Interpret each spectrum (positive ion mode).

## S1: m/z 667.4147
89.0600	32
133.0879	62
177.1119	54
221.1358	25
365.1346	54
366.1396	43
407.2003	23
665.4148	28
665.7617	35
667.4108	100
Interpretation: Fragments with one fitting formula: 89.0600 C4H9O2+. Commonly read as 89.0600 (polyethylene glycol unit), though other structures fit. Observed at 363 s.

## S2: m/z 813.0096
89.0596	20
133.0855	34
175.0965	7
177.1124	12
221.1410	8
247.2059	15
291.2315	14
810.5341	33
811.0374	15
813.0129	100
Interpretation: Fragments with one fitting formula: 89.0596 C4H9O2+. Commonly read as 89.0596 (polyethylene glycol unit), though other structures fit. Observed at 366 s.

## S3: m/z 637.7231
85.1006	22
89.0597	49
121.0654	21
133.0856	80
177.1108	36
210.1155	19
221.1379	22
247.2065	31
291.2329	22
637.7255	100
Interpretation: Fragments with one fitting formula: 121.0654 C8H9O+, 89.0597 C4H9O2+, 85.1006 C6H13+. Commonly read as 89.0597 (polyethylene glycol unit), though other structures fit. Observed at 365 s.

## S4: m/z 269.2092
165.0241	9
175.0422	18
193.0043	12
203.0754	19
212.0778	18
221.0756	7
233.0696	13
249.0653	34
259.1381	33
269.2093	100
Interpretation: Tentative composition C16H29O3+. A better scan would help confirm this. Much of the strong signal is not assigned to this ion. Observed at 332 s.

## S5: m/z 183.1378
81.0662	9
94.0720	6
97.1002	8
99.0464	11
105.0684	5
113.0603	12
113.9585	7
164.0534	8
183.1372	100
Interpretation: Likely formula C11H18O2 ([M+H]+, ion C11H19O2+). Observed at 377 s.

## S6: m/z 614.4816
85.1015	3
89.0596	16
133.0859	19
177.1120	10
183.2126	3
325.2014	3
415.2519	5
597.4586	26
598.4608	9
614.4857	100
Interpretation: Tentatively CCCCCCCCCCCCCOCCOCCOCCOCCOCCOCCOCCOCCOCCO or a related isomer (C31H64O10, [M+NH4]+). Class: Organooxygen compounds. Observed at 405 s.
Candidates for C31H64O10 [M+NH4]+, with the chance of each: CCCCCCCCCCCCCOCCOCCOCCOCCOCCOCCOCCOCCOCCO 37% | CC(C)CCCCCCCCCCOCCOCCOCCOCCOCCOCCOCCOCCOCCO 6% | CCCCCCCCCCC(C)COCCOCCOCCOCCOCCOCCOCCOCCOCCO 4% | none of these 53%
Peak formulas, by exact mass: m/z 85.1015 C6H13+ | m/z 89.0596 C4H9O2+ | m/z 133.0859 C6H13O3+ | m/z 177.1120 C8H17O4+ | m/z 325.2014 C18H29O5+ | m/z 415.2519 C18H39O10+ | m/z 597.4586 C31H65O10+ (loss of NH3)

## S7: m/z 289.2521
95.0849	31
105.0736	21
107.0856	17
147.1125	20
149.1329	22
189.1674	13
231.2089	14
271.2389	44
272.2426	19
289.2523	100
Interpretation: The ion is C20H33O+. Observed at 355 s.

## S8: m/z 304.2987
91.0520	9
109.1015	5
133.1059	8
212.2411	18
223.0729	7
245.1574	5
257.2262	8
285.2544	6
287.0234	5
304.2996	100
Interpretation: The ion is C21H38N+. A better scan would help confirm this. Observed at 339 s.

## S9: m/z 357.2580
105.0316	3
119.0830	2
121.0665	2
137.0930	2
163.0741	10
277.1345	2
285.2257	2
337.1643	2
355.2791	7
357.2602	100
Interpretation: Not annotated. Observed at 338 s.

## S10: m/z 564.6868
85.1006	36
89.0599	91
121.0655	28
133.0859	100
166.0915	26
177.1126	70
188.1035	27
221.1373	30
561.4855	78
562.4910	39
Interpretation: Fragments with one fitting formula: 133.0859 C6H13O3+, 121.0655 C8H9O+, 89.0599 C4H9O2+, 85.1006 C6H13+. Commonly read as 133.0859 (polyethylene glycol unit), 89.0599 (polyethylene glycol unit), though other structures fit. Observed at 365 s.

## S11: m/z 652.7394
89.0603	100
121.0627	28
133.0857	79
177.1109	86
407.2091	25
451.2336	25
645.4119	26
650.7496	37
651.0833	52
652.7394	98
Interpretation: Fragments with one fitting formula: 89.0603 C4H9O2+. Commonly read as 89.0603 (polyethylene glycol unit), though other structures fit. Observed at 364 s.

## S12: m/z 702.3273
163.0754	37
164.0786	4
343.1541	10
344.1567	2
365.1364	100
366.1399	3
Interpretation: [2M+NH4]+ of C20H22O5; best candidate, uncertain: Di(propylene glycol) dibenzoate, CC(COCC(C)OC(=O)c1ccccc1)OC(=O)c1ccccc1. Another ion of the same compound would help confirm this. Observed at 360 s.
Peak formulas, by exact mass: m/z 163.0754 C10H11O2+ | m/z 343.1541 C20H23O5+ | m/z 365.1364 C22H21O5+

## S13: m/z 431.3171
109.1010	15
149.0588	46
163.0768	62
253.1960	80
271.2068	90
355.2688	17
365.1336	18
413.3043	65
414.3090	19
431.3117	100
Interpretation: Tentative formulas, best first: C27H43O4+, score 0.71. Assuming C27H43O4+: fragment formulas: 413.3043 C27H41O3+, 271.2068 C19H27O+, 253.1960 C19H25+, 149.0588 C9H9O2+, 109.1010 C8H13+. Observed at 356 s.

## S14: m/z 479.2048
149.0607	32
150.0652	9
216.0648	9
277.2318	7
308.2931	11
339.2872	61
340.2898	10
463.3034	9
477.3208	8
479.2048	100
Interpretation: Tentative composition C26H32NaO7+. Another ion of the same compound would help confirm this. Observed at 351 s.

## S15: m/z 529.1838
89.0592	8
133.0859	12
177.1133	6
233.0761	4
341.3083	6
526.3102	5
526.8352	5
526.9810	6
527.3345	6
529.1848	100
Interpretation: Fragments with one fitting formula: 133.0859 C6H13O3+, 89.0592 C4H9O2+. Commonly read as 133.0859 (polyethylene glycol unit), 89.0592 (polyethylene glycol unit), though other structures fit. Observed at 376 s.

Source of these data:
Sample origin: Homo sapiens
Acquired on: maXis
Study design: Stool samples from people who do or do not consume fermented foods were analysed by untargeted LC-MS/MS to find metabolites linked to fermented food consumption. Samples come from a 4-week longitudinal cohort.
Material: feces
Title: Danone fermentation study
Accession: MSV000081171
